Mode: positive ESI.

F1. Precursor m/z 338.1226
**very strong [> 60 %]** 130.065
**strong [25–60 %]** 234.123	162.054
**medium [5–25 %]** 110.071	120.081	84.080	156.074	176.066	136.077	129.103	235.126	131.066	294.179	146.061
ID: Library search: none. No confident formula. By mass alone: 84.080 C5H10N+. Elutes at 162 s.

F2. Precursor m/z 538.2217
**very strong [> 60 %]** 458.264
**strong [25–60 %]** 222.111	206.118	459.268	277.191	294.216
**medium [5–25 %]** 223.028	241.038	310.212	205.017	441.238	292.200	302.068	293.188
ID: Ion C25H36N3O8S+, likely [M+H]+ of C25H35N3O8S; structure open. (p = 0.83). Elutes at 189 s.
Peak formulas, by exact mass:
205.017 C7H9O5S+
206.118 C12H16NO2+
222.111 C12H16NO3+
277.191 C16H25N2O2+
294.216 C16H28N3O2+
310.212 C16H28N3O3+
441.238 C25H33N2O5+
458.264 C25H36N3O5+

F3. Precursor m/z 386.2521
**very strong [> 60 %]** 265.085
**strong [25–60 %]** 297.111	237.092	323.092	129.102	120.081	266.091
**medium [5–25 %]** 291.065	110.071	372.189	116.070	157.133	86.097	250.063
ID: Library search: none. No confident formula. By mass alone: 120.081 C8H10N+, 116.070 C5H10NO2+, 86.097 C5H12N+. Elutes at 212 s.

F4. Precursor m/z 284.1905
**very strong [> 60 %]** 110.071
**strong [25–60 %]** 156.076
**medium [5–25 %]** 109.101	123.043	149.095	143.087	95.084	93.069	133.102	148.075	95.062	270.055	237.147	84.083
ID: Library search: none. No confident formula. By mass alone: 133.102 C10H13+, 109.101 C8H13+, 95.062 C5H7N2+. Elutes at 251 s.

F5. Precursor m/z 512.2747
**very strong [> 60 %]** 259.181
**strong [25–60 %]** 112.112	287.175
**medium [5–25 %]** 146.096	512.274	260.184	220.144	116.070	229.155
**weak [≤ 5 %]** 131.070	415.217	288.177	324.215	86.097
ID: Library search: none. No confident formula. By mass alone: 116.070 C5H10NO2+, 112.112 C7H14N+. Elutes at 305 s.

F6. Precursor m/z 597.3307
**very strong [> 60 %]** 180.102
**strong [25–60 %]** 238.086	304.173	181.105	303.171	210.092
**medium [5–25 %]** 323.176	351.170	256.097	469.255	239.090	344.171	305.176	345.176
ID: Best ion formula, uncertain: C32H45N4O7+. Another ion of the same compound would help confirm this. (p = 0.59). Elutes at 323 s.
Peak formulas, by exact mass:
180.102 C10H14NO2+
210.092 C14H12NO+
238.086 C15H12NO2+
256.097 C15H14NO3+
303.171 C17H23N2O3+
304.173 C14H26NO6+
344.171 C16H26NO7+
345.176 C14H25N4O6+
351.170 C21H23N2O3+

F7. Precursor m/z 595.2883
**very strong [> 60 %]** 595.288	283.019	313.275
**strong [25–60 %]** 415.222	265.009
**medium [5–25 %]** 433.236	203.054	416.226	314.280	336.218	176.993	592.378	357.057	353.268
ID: Probably LPI 16:0, C25H49O12P, as [M+Na]+. (p = 0.81). Elutes at 382 s.
Peak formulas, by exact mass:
313.275 C19H37O3+
415.222 C19H37NaO6P+
595.288 precursor

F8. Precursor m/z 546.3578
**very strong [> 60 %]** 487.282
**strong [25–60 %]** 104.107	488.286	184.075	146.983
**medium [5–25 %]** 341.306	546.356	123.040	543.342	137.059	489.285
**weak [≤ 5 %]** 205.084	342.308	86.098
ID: Tentatively the lipid LPC 18:0 (C26H54NO7P, [M+Na]+). (p = 0.57). Elutes at 438 s.
Peak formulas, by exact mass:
86.098 C5H12N+
104.107 C5H14NO+
137.059 C8H9O2+
184.075 C12H10NO+
341.306 C21H41O3+
487.282 C23H45NaO7P+
546.356 precursor

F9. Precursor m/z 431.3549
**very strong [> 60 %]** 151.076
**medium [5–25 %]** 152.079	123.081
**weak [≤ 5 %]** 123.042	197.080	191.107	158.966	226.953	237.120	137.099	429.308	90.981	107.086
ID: Ion C28H47O3+, likely [M+H]+ of C28H46O3; structure open. Likely class: Prenol lipids. This scan alone may not settle the call. (p = 0.79). Elutes at 465 s.
Peak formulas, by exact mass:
123.081 C8H11O+
151.076 C9H11O2+
191.107 C12H15O2+
Structure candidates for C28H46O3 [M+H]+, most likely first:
Cc1c(O)cc2c(c1C)OC(C)(C(=O)CCC(C)CCCC(C)CCCC(C)C)CC2 (in silico) 0.07
Cc1c(O)cc2c(c1C)OC(C)(CCCC(C)CCCC(C)CCCC(C)C)CC2=O 0.04
something else 0.89

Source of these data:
Sample origin: Mus musculus
Instrument: maXis
Preparation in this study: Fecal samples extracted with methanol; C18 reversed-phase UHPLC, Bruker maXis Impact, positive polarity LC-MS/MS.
This injection: method: C18 RP-UHPLC, positive mode, maXis Impact; extract: methanol; material: feces
Dataset: SEED Mouse Fecal
